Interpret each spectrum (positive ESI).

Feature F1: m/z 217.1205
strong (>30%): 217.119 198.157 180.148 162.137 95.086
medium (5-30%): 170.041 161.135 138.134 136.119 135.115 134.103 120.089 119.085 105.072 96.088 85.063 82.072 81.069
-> Low-mass fragments fit 119.085 C9H11+, 95.086 C7H11+. Elutes at 4.3 min.

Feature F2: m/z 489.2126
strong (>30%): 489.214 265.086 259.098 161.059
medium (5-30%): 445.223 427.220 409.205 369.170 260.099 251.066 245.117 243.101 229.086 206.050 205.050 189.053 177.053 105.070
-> Ion formula probably C26H33O9+. Elutes at 4.3 min.

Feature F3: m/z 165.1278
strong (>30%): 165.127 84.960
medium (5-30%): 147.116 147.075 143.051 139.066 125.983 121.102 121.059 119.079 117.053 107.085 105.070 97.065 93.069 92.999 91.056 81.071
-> Ion formula probably C11H17O+. Elutes at 4.2 min.

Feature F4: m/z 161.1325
strong (>30%): 161.132 [C12H17+ (precursor)]
medium (5-30%): 133.101 [C10H13+ (C2H4 lost)] 119.085 [C9H11+ (C3H6 lost)] 105.069 [C8H9+ (C4H8 lost)]
weak (<5%): 159.122 130.961 127.039 120.096 119.016 118.866 117.051 107.087 99.045 93.072 91.053 [C7H7+ (C5H10 lost)] 85.027 81.070 [C6H9+ (C6H8 lost)] 79.060
-> Ion formula C12H17+; adduct and structure open. A better scan would help confirm this. Estimated probability 0.97. Elutes at 4.3 min.

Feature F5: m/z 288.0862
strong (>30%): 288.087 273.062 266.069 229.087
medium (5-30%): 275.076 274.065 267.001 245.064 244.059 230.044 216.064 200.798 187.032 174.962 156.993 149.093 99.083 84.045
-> Ion formula probably C15H14NO5+. A better scan would help confirm this. Elutes at 4.2 min.

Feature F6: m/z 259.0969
strong (>30%): 259.097 [C15H15O4+ (precursor)] 229.050 [C13H9O4+ (C2H6 lost)]
medium (5-30%): 244.074 [C14H12O4+•] 227.070 [C14H11O3+ (CH4O lost)] 217.049 [C12H9O4+ (C3H6 lost)] 205.048 201.056 189.055 [C11H9O3+ (C4H6O lost)]
weak (<5%): 243.100 230.054 228.075 218.053 217.086 [C13H13O3+ (C2H2O lost)] 213.054 [C13H9O3+ (C2H6O lost)] 203.035 202.025 187.039 [C11H7O3+ (C4H8O lost)] 177.055 [C10H9O3+ (C5H6O lost)]
-> Likely formula C15H14O4 ([M+H]+, ion C15H15O4+). Estimated probability 0.90. Elutes at 4.3 min.
Candidates for C15H14O4 [M+H]+, with the chance of each: 24% Xanthoxyletin, COc1c2c(cc3oc(=O)ccc13)OC(C)(C)C=C2 | 7% 5-Methoxyseselin, COc1cc2c(c3oc(=O)ccc13)C=CC(C)(C)O2 | 69% something else

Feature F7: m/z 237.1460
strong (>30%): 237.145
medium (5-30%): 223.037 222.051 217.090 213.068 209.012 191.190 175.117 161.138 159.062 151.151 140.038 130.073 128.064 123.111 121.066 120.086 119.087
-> Ion formula C12H22NaO3+; adduct and structure open. This ion alone may not settle the call. Elutes at 4.3 min.

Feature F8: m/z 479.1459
strong (>30%): 251.068 [C14H12NaO3+]
medium (5-30%): 269.081 [C16H13O4+] 252.072
weak (<5%): 463.082
-> Ion formula probably C28H24NaO6+. A better scan would help confirm this. Estimated probability 0.90. Elutes at 4.6 min.

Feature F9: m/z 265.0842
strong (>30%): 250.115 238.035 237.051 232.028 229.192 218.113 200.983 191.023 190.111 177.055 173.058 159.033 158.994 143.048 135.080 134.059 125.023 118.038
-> Low-mass fragments fit 135.080 C9H11O+, 125.023 C6H5O3+. Elutes at 4.3 min.

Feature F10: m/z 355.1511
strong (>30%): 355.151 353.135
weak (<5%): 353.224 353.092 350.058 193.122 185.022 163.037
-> Ion formula probably C19H24NaO5+. A better scan would help confirm this. Elutes at 4.6 min.

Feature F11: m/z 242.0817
strong (>30%): 242.082 [C14H12NO3+ (precursor)]
medium (5-30%): 227.057 [C13H9NO3+•] 189.055 [C11H9O3+ (C3H3N lost)]
weak (<5%): 228.061 201.054 [C12H9O3+ (C2H3N lost)] 200.069 199.066 196.074 187.041 181.052 [C12H7NO+•] 175.039 [C10H7O3+ (C4H5N lost)] 173.081 173.061 172.077 168.082 167.074 159.043 131.049 [C9H7O+]
-> Likely formula C14H11NO3 ([M+H]+, ion C14H12NO3+). Estimated probability 0.86. Elutes at 4.2 min.

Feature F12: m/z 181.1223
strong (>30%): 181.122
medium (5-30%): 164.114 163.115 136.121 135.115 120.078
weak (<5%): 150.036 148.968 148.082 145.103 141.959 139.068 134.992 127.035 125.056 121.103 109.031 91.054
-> Ion formula C11H17O2+; adduct and structure open. Elutes at 4.2 min.

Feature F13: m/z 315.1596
strong (>30%): 163.039 [C9H7O3+] 153.128 [C10H17O+] 135.117 [C10H15+]
medium (5-30%): 175.041 164.046 154.134 107.085 [C8H11+] 95.085 [C7H11+] 93.069 [C7H9+]
weak (<5%): 313.146 297.150 241.089 201.059 107.050 81.071 [C6H9+]
-> Likely formula C19H22O4 ([M+H]+, ion C19H23O4+). Estimated probability 0.73. Elutes at 4.4 min.
Candidates, with the chance of each: 6% CC(=CCOc1ccc2ccc(=O)oc2c1)CCC1OC1(C)C as [M+H]+ | 6% Marmin, CC(=CCOc1ccc2ccc(=O)oc2c1)CCC(O)C(C)(C)O as [M+H-H2O]+ | 6% C=C(C)C(O)CCC(C)=CCOc1ccc2ccc(=O)oc2c1 as [M+H]+ | 3% 7-(8-hydroxy-3,7-dimethylocta-2,6-dienoxy)chromen-2-one, CC(=CCCC(C)=CCOc1ccc2ccc(=O)oc2c1)CO as [M+H]+ | 79% something else

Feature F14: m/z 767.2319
strong (>30%): 754.433 753.432 396.192 395.111 226.119 [C12H18O4+•]
medium (5-30%): 640.347 509.310 481.313 397.199 [C22H30NaO5+] 396.693 396.114 387.680 382.196 365.065 [C20H13O7+] 339.202 245.130 217.132 198.124
-> Ion formula probably C40H40NaO14+. Estimated probability 0.84. Elutes at 4.5 min.

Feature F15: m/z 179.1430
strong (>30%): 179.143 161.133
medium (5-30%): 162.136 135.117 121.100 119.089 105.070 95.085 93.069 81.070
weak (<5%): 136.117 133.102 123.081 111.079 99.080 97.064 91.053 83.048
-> Ion formula C12H19O+; adduct and structure open. A better scan would help confirm this. Elutes at 4.3 min.

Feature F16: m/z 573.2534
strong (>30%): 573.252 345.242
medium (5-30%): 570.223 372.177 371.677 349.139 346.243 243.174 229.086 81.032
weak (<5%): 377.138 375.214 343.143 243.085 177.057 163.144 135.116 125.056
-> Low-mass fragments fit 163.144 C7H19N2O2+. Elutes at 4.4 min.

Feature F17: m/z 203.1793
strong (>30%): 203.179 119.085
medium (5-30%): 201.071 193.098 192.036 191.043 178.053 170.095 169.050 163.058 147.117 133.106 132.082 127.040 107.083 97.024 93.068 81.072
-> Ion formula probably C15H23+. Some main peaks are unassigned, so the spectrum may be mixed. Elutes at 4.2 min.

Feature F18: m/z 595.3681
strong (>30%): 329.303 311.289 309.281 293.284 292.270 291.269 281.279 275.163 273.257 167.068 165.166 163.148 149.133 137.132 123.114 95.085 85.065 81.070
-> Ion formula C29H55O12+; adduct and structure open. A better scan would help confirm this. Elutes at 4.2 min.

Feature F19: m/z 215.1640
strong (>30%): 179.144 [C12H19O+ (2 H2O lost)] 161.132 [C12H17+ (3 H2O lost)] 95.086 [C7H11+] 81.069
medium (5-30%): 215.165 [C12H23O3+ (precursor)] 197.154 [C12H21O2+ (H2O lost)] 193.057 180.147 162.136 137.132 [C10H17+ (C2H6O3 lost)] 135.116 [C10H15+ (C2H8O3 lost)] 133.101 [C10H13+ (C2H10O3 lost)] 121.102 119.084 115.077 105.069 [C8H9+] 97.101 [C7H13+] 83.085 [C6H11+]
-> Likely formula C12H22O3 ([M+H]+, ion C12H23O3+). Estimated probability 0.82. Elutes at 4.3 min.

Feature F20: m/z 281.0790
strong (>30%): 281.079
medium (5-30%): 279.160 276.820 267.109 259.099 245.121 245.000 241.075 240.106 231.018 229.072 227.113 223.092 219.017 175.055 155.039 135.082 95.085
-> Ion formula probably C15H14NaO4+. A better scan would help confirm this. Elutes at 4.5 min.

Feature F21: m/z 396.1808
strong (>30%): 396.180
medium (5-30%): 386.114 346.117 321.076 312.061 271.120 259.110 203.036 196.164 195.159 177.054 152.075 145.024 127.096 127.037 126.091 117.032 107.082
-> Low-mass fragments fit 126.091 C7H12NO+. Elutes at 4.3 min.

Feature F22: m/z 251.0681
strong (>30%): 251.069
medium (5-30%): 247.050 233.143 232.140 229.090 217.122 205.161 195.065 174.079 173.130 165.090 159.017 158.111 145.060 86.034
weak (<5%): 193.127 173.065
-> Ion formula C14H12NaO3+; adduct and structure open. This ion alone may not settle the call. Elutes at 4.2 min.

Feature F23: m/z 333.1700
strong (>30%): 163.039 [C9H7O3+] 153.128 [C10H17O+] 135.117 [C10H15+]
medium (5-30%): 297.150 164.042 107.086 [C8H11+] 93.070 [C7H9+]
weak (<5%): 201.054 175.039 [C10H7O3+] 154.132 81.069 [C6H9+]
-> Tentatively Marmin, CC(=CCOc1ccc2ccc(=O)oc2c1)CCC(O)C(C)(C)O (C19H24O5, [M+H]+). Estimated probability 0.55. Elutes at 4.4 min.
Candidates for C19H24O5 [M+H]+, with the chance of each: 55% Marmin, CC(=CCOc1ccc2ccc(=O)oc2c1)CCC(O)C(C)(C)O | 45% something else

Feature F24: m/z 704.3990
strong (>30%): 704.401 [C34H54N7O9+ (precursor)] 687.393 [C34H53N7O8+•] 686.389 [C34H52N7O8+ (H2O lost)] 591.310 221.129 [C12H17N2O2+]
medium (5-30%): 676.413 668.372 592.318 365.228 355.155 318.181 [C17H24N3O3+] 306.144 [C15H20N3O4+] 249.126 [C18H17O+] 203.110 199.179 185.094 143.118 [C7H15N2O+] 120.081 [C8H10N+]
-> Likely formula C34H53N7O9 ([M+H]+, ion C34H54N7O9+). Estimated probability 0.83. Elutes at 4.5 min.

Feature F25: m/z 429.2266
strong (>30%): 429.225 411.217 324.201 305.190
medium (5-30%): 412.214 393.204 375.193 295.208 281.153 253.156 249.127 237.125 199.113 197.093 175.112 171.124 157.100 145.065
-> Ion formula probably C25H33O6+. Elutes at 4.6 min.

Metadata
Sample origin: Citrus sinensis
Instrument: maXis 4G
Preparation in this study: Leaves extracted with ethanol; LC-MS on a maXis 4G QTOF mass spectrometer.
Method: maXis 4G LC-MS
Extract: ethanol
Material: leaf
Data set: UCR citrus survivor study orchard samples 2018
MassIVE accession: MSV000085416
